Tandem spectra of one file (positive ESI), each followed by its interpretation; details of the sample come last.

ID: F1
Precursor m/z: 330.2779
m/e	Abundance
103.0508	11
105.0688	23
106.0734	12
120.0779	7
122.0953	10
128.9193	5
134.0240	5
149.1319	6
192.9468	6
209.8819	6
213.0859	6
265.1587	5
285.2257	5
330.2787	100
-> Best ion formula, uncertain: C22H36NO+. RT = 458 s

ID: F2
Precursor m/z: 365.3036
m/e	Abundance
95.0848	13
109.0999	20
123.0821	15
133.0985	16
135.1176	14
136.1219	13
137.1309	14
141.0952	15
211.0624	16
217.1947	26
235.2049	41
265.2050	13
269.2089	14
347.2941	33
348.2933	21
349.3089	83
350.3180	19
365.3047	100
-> Best ion formula, uncertain: C23H41O3+. RT = 289 s

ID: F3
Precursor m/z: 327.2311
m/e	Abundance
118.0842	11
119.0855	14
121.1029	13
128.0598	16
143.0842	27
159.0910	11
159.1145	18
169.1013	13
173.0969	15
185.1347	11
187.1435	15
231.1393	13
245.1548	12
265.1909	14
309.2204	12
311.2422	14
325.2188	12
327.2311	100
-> The ion is C22H31O2+. RT = 376 s

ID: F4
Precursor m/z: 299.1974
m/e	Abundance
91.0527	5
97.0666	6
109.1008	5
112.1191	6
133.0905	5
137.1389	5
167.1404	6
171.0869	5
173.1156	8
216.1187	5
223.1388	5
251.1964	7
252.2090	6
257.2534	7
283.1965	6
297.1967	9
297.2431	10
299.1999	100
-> Best ion formula, uncertain: C18H28NaO2+. This ion alone may not settle the call. RT = 414 s

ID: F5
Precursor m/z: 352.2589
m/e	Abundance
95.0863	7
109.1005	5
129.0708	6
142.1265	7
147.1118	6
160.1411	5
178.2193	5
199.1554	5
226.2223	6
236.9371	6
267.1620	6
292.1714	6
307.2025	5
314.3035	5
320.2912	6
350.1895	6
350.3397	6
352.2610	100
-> Best ion formula, uncertain: C22H35NNaO+. This ion alone may not settle the call. RT = 458 s

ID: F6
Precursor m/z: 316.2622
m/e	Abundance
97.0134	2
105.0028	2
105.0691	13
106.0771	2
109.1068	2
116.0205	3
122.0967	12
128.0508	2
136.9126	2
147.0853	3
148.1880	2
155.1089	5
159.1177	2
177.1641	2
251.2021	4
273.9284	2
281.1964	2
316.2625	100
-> Best ion formula, uncertain: C21H34NO+. A better scan would help confirm this. RT = 441 s

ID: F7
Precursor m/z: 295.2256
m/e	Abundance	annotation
105.0677	25
107.0858	14	C8H11+ (C10H20O3 lost)
109.1003	15	C8H13+ (C10H18O3 lost)
135.1160	18	C10H15+ (C8H16O3 lost)
147.1183	16	C11H15+ (C7H16O3 lost)
149.1362	14
160.1335	28
163.1519	16
171.1034	14	C9H15O3+ (C9H16 lost)
179.1438	18	C12H19O+ (C6H12O2 lost)
195.1354	20
196.1364	14
231.2081	14	C17H27+ (CH2O2 + H2O lost)
277.2144	100	C18H29O2+ (H2O lost)
278.2166	35
293.2089	25
293.2409	12
295.2256	52	C18H31O3+ precursor
-> Best ion formula, uncertain: C18H31O3+. (p = 0.85). RT = 340 s

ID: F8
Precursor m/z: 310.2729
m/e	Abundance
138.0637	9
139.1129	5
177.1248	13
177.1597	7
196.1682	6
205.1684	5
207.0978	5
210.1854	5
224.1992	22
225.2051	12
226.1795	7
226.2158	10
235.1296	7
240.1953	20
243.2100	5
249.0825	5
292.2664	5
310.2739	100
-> Best ion formula, uncertain: C19H36NO2+. RT = 308 s

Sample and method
Organism: Cyanobacteria
Instrument: maXis
Preparation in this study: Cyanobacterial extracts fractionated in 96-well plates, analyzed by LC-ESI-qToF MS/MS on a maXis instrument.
Method: LC-ESI-qToF MS/MS, maXis
Study: Cyanobacteria
Accession: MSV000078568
